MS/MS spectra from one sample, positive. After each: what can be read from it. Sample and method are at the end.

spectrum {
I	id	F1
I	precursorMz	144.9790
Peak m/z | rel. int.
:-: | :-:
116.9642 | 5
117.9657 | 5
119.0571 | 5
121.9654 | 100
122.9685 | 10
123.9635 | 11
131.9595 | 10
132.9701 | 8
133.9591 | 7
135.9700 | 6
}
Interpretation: Reads as inorganic or metal-containing ion. RT = 9.8 min

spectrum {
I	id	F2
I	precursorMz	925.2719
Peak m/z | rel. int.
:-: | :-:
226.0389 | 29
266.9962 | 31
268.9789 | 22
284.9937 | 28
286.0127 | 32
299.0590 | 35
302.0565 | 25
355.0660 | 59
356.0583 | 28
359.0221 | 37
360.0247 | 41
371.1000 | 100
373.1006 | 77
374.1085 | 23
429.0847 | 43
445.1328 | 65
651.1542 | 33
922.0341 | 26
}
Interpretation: Reads as siloxane background ion. This scan alone may not settle the call. RT = 9.7 min

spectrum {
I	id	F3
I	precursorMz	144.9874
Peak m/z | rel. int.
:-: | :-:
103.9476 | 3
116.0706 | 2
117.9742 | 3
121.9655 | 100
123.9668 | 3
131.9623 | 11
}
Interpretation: Reads as inorganic or metal-containing ion. This scan alone may not settle the call. RT = 9.8 min
